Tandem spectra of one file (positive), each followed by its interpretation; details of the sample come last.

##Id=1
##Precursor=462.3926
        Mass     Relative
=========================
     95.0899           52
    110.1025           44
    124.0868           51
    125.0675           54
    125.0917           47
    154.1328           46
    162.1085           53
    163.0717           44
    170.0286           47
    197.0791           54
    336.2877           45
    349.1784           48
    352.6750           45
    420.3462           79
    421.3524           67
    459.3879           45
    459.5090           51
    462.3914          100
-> Tentative composition C27H53NNaO3+. This ion alone may not settle the call. Some main peaks are unassigned, so the spectrum may be mixed. RT = 10.7 min

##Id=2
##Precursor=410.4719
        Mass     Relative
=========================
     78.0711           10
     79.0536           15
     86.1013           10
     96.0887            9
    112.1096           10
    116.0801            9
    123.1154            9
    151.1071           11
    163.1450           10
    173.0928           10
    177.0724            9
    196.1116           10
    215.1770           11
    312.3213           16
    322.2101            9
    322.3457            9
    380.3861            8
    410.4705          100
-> Tentative composition C28H60N+. A better scan would help confirm this. RT = 11.8 min

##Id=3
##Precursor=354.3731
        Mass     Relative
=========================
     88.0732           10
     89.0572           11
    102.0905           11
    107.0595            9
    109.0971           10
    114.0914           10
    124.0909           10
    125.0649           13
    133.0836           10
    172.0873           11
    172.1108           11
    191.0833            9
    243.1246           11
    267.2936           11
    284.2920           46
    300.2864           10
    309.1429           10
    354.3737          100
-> Tentative composition C23H48NO+. RT = 10.3 min

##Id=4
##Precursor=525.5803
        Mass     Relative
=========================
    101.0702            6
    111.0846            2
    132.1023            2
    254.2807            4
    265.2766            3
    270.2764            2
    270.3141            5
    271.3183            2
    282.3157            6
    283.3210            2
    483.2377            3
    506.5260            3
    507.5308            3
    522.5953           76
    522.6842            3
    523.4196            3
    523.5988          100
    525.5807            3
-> Likely inorganic or metal-containing ion. RT = 13.0 min

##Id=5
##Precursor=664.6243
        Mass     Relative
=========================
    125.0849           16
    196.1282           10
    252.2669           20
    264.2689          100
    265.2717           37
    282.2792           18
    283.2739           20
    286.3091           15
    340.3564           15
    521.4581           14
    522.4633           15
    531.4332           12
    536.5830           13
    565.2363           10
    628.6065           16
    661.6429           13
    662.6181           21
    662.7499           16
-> Likely the lipid Cer 42:2;O3 (C42H81NO4, [M+H]+). RT = 11.4 min.
Annotated peaks: 252.2669 C17H34N+ | 264.2689 C18H34N+ | 282.2792 C18H36NO+ | 286.3091 C18H40NO+ | 340.3564 C22H46NO+ | 521.4581 C33H61O4+

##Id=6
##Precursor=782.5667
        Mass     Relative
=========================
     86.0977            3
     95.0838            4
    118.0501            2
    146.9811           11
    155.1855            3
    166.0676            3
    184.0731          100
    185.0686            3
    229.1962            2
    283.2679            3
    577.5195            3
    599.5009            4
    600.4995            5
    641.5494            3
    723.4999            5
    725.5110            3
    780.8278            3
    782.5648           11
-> Tentatively the lipid PC 36:4 (C44H80NO8P, [M+H]+). RT = 12.7 min.
Annotated peaks: 599.5009 C39H67O4+ | 600.4995 C38H66NO4+ | 723.4999 C41H72O8P+ (C3H9N lost) | 782.5648 C44H81NO8P+ (precursor)

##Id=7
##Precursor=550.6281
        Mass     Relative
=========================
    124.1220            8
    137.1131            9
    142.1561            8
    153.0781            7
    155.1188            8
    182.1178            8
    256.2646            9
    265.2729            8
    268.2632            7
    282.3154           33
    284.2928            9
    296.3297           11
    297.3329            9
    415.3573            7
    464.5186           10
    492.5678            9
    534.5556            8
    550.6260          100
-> Tentative composition C38H80N+. RT = 12.7 min

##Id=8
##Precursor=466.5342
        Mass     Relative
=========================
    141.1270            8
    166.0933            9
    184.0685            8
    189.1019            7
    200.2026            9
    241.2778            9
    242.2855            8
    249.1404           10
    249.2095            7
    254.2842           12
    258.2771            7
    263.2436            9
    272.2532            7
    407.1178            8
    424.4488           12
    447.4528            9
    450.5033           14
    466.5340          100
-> Tentative composition C32H68N+. RT = 12.9 min

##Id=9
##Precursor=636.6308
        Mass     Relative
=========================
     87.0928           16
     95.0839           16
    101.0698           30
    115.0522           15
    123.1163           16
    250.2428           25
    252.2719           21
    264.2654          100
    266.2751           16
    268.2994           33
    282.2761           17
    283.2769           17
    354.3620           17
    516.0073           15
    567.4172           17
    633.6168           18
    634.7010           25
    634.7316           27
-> Tentative composition C41H82NO3+. Some main peaks are unassigned, so the spectrum may be mixed. RT = 11.2 min

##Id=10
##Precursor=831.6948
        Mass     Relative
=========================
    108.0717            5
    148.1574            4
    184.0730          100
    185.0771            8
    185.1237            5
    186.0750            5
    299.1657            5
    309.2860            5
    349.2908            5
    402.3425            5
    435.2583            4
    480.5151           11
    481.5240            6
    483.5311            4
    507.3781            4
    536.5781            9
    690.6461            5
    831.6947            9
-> Tentative composition C47H96N2O7P+. RT = 12.6 min.
Annotated peaks: 349.2908 C26H37+ | 480.5151 C32H66NO+ | 507.3781 C27H56O6P+ | 536.5781 C36H74NO+ | 831.6947 C47H96N2O7P+ (precursor)

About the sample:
Study organism: Pseudomonas aeruginosa group
Instrument: maXis
Material: sputum culture in artificial CF medium
Setting: pH 5
Data set: WinCF pH Experiments
Accession: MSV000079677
